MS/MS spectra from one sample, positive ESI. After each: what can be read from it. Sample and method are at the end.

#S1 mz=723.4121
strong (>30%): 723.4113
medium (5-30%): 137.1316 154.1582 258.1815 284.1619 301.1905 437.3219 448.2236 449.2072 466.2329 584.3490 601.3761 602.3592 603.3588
C43H55N4O6+; most likely C43H54N4O6 as [M+H]+. No structure assigned. Eluted at 6.0 min.
Peaks:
m/z 137.1316 C10H17+
m/z 154.1582 C10H20N+
m/z 258.1815 C12H24N3O3+
m/z 301.1905 C18H25N2O2+
m/z 449.2072 C26H29N2O5+
m/z 466.2329 C26H32N3O5+
m/z 602.3592 C36H48N3O5+ (C7H7NO lost)
m/z 603.3588 C40H47N2O3+ (C3H8N2O3 lost)
m/z 723.4113 C43H55N4O6+ precursor

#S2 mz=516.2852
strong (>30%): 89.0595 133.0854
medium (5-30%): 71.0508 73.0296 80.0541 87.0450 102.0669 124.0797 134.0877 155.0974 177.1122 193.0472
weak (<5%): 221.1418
[M+NH4]+ of C22H42O10S; a weak lead is CCCCCCCCCCCCOCCOCCOCCOC(=O)CC(C(=O)O)S(=O)(=O)O or something close to it. A better scan would help confirm this. Eluted at 4.1 min.
Structure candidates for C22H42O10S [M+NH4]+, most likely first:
CCCCCCCCCCCCOCCOCCOCCOC(=O)CC(C(=O)O)S(=O)(=O)O, p=57%
none of these, p=43%
Peaks:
m/z 89.0595 C4H9O2+
m/z 133.0854 C6H13O3+
m/z 177.1122 C8H17O4+

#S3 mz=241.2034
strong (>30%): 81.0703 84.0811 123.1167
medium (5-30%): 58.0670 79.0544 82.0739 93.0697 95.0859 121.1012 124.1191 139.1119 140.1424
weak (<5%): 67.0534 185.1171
Low-mass fragments fit 84.0811 C5H10N+. Commonly read as 84.0811 (lysine or pipecolate immonium), though other structures fit. Formula: undetermined. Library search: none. Eluted at 4.1 min.

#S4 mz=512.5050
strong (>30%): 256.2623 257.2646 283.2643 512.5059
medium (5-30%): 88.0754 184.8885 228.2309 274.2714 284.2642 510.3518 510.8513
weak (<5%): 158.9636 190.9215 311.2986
Ion formula C32H66NO3+; adduct and structure open. A better scan would help confirm this. Eluted at 9.0 min.

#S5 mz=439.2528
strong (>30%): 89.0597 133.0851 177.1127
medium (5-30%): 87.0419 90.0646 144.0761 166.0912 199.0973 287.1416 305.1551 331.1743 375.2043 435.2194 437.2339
Low-mass fragments fit 144.0761 C5H10N3O2+, 89.0597 C4H9O2+. Commonly read as 89.0597 (polyethylene glycol unit), though other structures fit. Formula: undetermined. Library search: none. Eluted at 3.9 min.

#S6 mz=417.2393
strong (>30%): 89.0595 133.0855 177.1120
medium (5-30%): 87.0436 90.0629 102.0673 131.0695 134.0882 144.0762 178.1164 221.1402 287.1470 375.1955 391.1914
Reads as magnesium adduct ion (MgC13H37N4O9+). Eluted at 3.9 min.

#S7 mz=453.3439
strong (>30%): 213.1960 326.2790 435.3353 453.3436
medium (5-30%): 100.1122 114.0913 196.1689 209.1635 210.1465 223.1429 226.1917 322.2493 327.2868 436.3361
C24H45N4O4+; most likely C24H44N4O4 as [M+H]+. No structure assigned. Eluted at 3.5 min.
Structure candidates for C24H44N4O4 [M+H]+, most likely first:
O=C1CCCCCNC(=O)CCCCCNC(=O)CCCCC(=O)NCCCCCCN1 (in silico), p=9%
O=C1CCCCC(=O)NCCCCCCNC(=O)CCCCC(=O)NCCCCCCN1, p=8%
O=C1CCCCCNC(=O)CCCCCNC(=O)CCCCCNC(=O)CCCCCN1, p=6%
none of these, p=77%
Peaks:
m/z 100.1122 C6H14N+
m/z 114.0913 C6H12NO+
m/z 196.1689 C12H22NO+
m/z 210.1465 C10H18N4O+•
m/z 213.1960 C12H25N2O+
m/z 223.1429 C12H19N2O2+
m/z 226.1917 C12H24N3O+
m/z 322.2493 C18H32N3O2+ (C6H13NO2 lost)
m/z 326.2790 C18H36N3O2+ (C6H9NO2 lost)
m/z 453.3436 C24H45N4O4+ precursor

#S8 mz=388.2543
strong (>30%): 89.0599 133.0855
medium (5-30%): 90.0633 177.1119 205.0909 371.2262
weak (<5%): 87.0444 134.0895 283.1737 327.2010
[M+NH4]+ of C16H34O9, probably Octaethylene glycol, OCCOCCOCCOCCOCCOCCOCCOCCO. Eluted at 3.0 min.
Structure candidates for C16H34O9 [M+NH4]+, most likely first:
Octaethylene glycol, OCCOCCOCCOCCOCCOCCOCCOCCO, p=90%
none of these, p=10%
Peaks:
m/z 89.0599 C4H9O2+ (piece *CCOCCO)
m/z 133.0855 C6H13O3+ (piece *CCOCCOCCO)
m/z 177.1119 C8H17O4+ (piece *CCOCCOCCOCCO)
m/z 327.2010 C14H31O8+ (piece *OCCOCCOCCOCCOCCOCCOCCO)
m/z 371.2262 C16H35O9+ (NH3 lost)

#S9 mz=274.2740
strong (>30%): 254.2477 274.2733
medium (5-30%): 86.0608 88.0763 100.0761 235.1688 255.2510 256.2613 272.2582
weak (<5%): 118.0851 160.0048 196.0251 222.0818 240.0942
Ion formula C16H36NO2+; adduct and structure open. A better scan would help confirm this. Eluted at 5.4 min.

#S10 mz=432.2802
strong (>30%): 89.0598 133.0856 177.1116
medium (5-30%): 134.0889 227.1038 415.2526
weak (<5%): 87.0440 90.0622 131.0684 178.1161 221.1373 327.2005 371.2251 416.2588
[M+NH4]+ of C18H38O10, probably Nonaethylene glycol, OCCOCCOCCOCCOCCOCCOCCOCCOCCO. Class: Organooxygen compounds. Eluted at 3.1 min.
Structure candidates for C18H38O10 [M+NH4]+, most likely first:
Nonaethylene glycol, OCCOCCOCCOCCOCCOCCOCCOCCOCCO, p=87%
none of these, p=13%
Peaks:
m/z 87.0440 C4H7O2+
m/z 89.0598 C4H9O2+ (piece *CCOCCO)
m/z 133.0856 C6H13O3+ (piece *CCOCCOCCO)
m/z 177.1116 C8H17O4+ (piece *CCOCCOCCOCCO)
m/z 415.2526 C18H39O10+ (NH3 lost)

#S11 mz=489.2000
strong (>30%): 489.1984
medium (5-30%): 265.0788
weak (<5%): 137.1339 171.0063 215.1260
Tentative composition C26H30N2NaO6+. A better scan would help confirm this. Eluted at 4.9 min.
Peaks:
m/z 215.1260 C9H20NaO4+
m/z 265.0788 C10H14N2NaO5+
m/z 489.1984 C26H30N2NaO6+ precursor

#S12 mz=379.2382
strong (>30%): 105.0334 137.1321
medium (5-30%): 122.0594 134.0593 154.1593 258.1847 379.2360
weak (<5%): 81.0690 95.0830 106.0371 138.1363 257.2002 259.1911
[M+H]+ of C24H30N2O2; best candidate, uncertain: N-[(5-benzamido-1,3,3-trimethylcyclohexyl)methyl]benzamide, CC1(C)CC(NC(=O)c2ccccc2)CC(C)(CNC(=O)c2ccccc2)C1. Class: Benzene and substituted derivatives. Eluted at 5.7 min.
Structure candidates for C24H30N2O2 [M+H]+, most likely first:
N-[(5-benzamido-1,3,3-trimethylcyclohexyl)methyl]benzamide, CC1(C)CC(NC(=O)c2ccccc2)CC(C)(CNC(=O)c2ccccc2)C1, p=65%
N-[4-(2-benzamidopropan-2-yl)-1-methylcyclohexyl]benzamide, CC1(NC(=O)c2ccccc2)CCC(C(C)(C)NC(=O)c2ccccc2)CC1, p=4%
none of these, p=31%
Peaks:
m/z 81.0690 C6H9+
m/z 105.0334 C7H5O+
m/z 122.0594 C7H8NO+
m/z 134.0593 C8H8NO+
m/z 137.1321 C10H17+
m/z 154.1593 C10H20N+
m/z 257.2002 C17H25N2+ (C7H6O2 lost)
m/z 258.1847 C17H24NO+ (C7H7NO lost)
m/z 379.2360 C24H31N2O2+ precursor

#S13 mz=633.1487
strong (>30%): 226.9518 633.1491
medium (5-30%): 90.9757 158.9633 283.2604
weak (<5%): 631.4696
Tentative composition C33H31Cl2N4O3S+. A better scan would help confirm this. Eluted at 8.9 min.
Structure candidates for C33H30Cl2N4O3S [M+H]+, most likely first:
Cc1cc(C)c(C2C(C#N)=C(N)N(c3ccc(Cl)c([N+](=O)[O-])c3)C3=C2C(=O)CC(C)(C)C3)cc1CSc1ccc(Cl)cc1, p=8%
Cc1cc(CSc2ccc(Cl)cc2)c(C)c(C2C(C#N)=C(N)N(c3cc([N+](=O)[O-])ccc3Cl)C3=C2C(=O)CC(C)(C)C3)c1, p=4%
Cc1cc(C)c(C2C(C#N)=C(N)N(c3cc([N+](=O)[O-])ccc3Cl)C3=C2C(=O)CC(C)(C)C3)cc1CSc1ccc(Cl)cc1, p=4%
Cc1cc(C)c(C2C(C#N)=C(N)N(c3ccc(Cl)cc3[N+](=O)[O-])C3=C2C(=O)CC(C)(C)C3)cc1CSc1ccc(Cl)cc1, p=3%
Cc1cc(CSc2ccc(Cl)cc2)c(C)c(C2C(C#N)=C(N)N(c3ccc(Cl)c([N+](=O)[O-])c3)C3=C2C(=O)CC(C)(C)C3)c1, p=3%
none of these, p=78%

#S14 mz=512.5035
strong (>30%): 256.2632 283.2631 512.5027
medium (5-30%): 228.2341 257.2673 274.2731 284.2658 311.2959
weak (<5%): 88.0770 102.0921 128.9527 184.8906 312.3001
Ion formula C32H66NO3+; adduct and structure open. A better scan would help confirm this. Eluted at 9.1 min.
Peaks:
m/z 102.0921 C5H12NO+
m/z 256.2632 C16H34NO+
m/z 274.2731 C16H36NO2+
m/z 283.2631 C18H35O2+
m/z 512.5027 C32H66NO3+ precursor

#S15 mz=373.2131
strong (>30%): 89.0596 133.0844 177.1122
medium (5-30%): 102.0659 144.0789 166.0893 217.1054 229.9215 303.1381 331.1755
Reads as magnesium adduct ion (MgC17H35NO4S+). Eluted at 3.7 min.

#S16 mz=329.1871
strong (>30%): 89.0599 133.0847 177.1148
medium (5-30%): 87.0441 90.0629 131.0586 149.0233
Low-mass fragments fit 89.0599 C4H9O2+, 87.0441 C4H7O2+. Commonly read as 89.0599 (polyethylene glycol unit), though other structures fit. Formula: undetermined. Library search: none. Eluted at 3.6 min.

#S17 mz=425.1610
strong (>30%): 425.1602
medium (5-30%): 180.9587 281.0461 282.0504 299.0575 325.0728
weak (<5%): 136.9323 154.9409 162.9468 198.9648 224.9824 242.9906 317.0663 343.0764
Likely metal adduct ion. Eluted at 4.5 min.

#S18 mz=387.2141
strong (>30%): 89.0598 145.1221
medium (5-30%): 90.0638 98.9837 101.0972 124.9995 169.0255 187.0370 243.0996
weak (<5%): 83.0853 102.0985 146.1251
[M+H]+ of C16H35O8P, probably bis[2-(2-butoxyethoxy)ethyl] hydrogen phosphate, CCCCOCCOCCOP(=O)(O)OCCOCCOCCCC. Eluted at 4.5 min.
Structure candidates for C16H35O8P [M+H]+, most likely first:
bis[2-(2-butoxyethoxy)ethyl] hydrogen phosphate, CCCCOCCOCCOP(=O)(O)OCCOCCOCCCC, p=70%
none of these, p=30%
Peaks:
m/z 83.0853 C6H11+
m/z 89.0598 C4H9O2+
m/z 98.9837 H4O4P+
m/z 124.9995 C2H6O4P+
m/z 145.1221 C8H17O2+ (piece *CCOCCOCCCC)
m/z 169.0255 C4H10O5P+
m/z 187.0370 C4H12O6P+
m/z 243.0996 C8H20O6P+ (piece *OP(=O)(O)OCCOCCOCCCC)

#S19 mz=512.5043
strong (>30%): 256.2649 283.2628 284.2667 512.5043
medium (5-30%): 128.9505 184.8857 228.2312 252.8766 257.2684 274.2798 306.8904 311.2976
Ion formula C32H66NO3+; adduct and structure open. A better scan would help confirm this. Eluted at 9.3 min.

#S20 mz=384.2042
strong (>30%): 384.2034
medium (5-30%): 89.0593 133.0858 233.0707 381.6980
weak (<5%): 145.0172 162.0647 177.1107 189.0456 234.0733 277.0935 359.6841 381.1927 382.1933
Low-mass fragments fit 133.0858 C6H13O3+, 89.0593 C4H9O2+. Commonly read as 133.0858 (polyethylene glycol unit), 89.0593 (polyethylene glycol unit), though other structures fit. Formula: undetermined. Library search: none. Eluted at 3.7 min.

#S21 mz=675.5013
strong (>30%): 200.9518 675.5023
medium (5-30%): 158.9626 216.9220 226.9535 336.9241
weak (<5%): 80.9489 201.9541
Likely inorganic or metal-containing ion. Eluted at 9.0 min.

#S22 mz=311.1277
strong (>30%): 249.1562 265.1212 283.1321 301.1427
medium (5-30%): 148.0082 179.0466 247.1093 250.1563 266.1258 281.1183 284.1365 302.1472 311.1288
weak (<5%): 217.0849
Tentative composition C19H19O4+. Eluted at 1.9 min.
Peaks:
m/z 217.0849 C13H13O3+ (C6H6O lost)
m/z 265.1212 C18H17O2+ (CH2O2 lost)
m/z 283.1321 C18H19O3+ (CO lost)
m/z 311.1288 C19H19O4+ precursor

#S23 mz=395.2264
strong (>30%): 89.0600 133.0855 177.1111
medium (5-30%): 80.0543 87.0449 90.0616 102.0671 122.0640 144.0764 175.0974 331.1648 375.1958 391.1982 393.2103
Reads as magnesium adduct ion (MgC18H33N3O5+). Eluted at 3.8 min.

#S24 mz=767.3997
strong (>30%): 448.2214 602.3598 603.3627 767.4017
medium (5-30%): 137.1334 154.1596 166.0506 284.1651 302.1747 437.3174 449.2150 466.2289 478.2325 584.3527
C44H55N4O8+; most likely C44H54N4O8 as [M+H]+. No structure assigned. Eluted at 5.6 min.
Peaks:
m/z 154.1596 C10H20N+
m/z 166.0506 C8H8NO3+
m/z 284.1651 C18H22NO2+
m/z 302.1747 C18H24NO3+
m/z 448.2214 C26H30N3O4+
m/z 478.2325 C27H32N3O5+
m/z 584.3527 C41H46NO2+ (C3H9N3O6 lost)
m/z 767.4017 C44H55N4O8+ precursor

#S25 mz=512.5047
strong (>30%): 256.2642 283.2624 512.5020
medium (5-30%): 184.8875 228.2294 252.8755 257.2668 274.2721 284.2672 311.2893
Ion formula C32H66NO3+; adduct and structure open. A better scan would help confirm this. Eluted at 9.2 min.
Peaks:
m/z 256.2642 C16H34NO+
m/z 283.2624 C18H35O2+
m/z 512.5020 C32H66NO3+ precursor

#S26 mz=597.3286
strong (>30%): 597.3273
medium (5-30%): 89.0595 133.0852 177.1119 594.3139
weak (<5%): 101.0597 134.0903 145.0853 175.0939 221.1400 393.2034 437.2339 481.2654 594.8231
Low-mass fragments fit 101.0597 C5H9O2+, 89.0595 C4H9O2+. Commonly read as 89.0595 (polyethylene glycol unit), though other structures fit. Formula: undetermined. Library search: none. Eluted at 4.1 min.

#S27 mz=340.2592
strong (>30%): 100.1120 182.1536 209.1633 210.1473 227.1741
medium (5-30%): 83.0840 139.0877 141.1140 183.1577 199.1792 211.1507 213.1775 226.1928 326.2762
[M+H]+ of C18H33N3O3; best candidate, uncertain: O=C1CCCCCNC(=O)CCCCCNC(=O)CCCCCN1. A better scan would help confirm this. Eluted at 4.0 min.
Structure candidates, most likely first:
O=C1CCCCCNC(=O)CCCCCNC(=O)CCCCCN1 as [M+H]+, p=62%
6-[6-(6-aminohexanoylamino)hexanoylamino]hexanoic acid, NCCCCCC(=O)NCCCCCC(=O)NCCCCCC(=O)O as [M+H-H2O]+, p=4%
none of these, p=34%
Peaks:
m/z 100.1120 C6H14N+
m/z 182.1536 C11H20NO+ (C7H14N2O2 lost)

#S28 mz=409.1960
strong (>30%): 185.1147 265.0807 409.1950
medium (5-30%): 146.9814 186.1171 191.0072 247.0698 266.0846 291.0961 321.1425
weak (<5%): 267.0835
[M+Na]+ of C16H35O8P; best candidate, uncertain: bis[2-(2-butoxyethoxy)ethyl] hydrogen phosphate, CCCCOCCOCCOP(=O)(O)OCCOCCOCCCC. Eluted at 4.5 min.
Structure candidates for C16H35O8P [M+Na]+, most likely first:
bis[2-(2-butoxyethoxy)ethyl] hydrogen phosphate, CCCCOCCOCCOP(=O)(O)OCCOCCOCCCC, p=69%
none of these, p=31%
Peaks:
m/z 146.9814 C2H5NaO4P+
m/z 185.1147 C8H18NaO3+
m/z 191.0072 C4H9NaO5P+
m/z 247.0698 C8H17NaO5P+ (C8H18O3 lost)
m/z 265.0807 C8H19NaO6P+ (C8H16O2 lost)
m/z 291.0961 C10H21NaO6P+ (C6H14O2 lost)
m/z 321.1425 C12H27NaO6P+ (C4H8O2 lost)
m/z 409.1950 C16H35NaO8P+ precursor

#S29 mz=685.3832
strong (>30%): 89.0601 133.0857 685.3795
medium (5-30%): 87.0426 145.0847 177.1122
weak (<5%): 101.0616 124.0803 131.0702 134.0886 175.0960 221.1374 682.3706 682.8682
Low-mass fragments fit 133.0857 C6H13O3+, 131.0702 C6H11O3+, 89.0601 C4H9O2+. Commonly read as 133.0857 (polyethylene glycol unit), 89.0601 (polyethylene glycol unit), though other structures fit. Formula: undetermined. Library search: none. Eluted at 4.2 min.

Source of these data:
Source given for the study: Marine Sediment
MS platform: impact
Sample: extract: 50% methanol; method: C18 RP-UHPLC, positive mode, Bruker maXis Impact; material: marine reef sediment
Dataset: SEED Sediment Samples Dec 2018
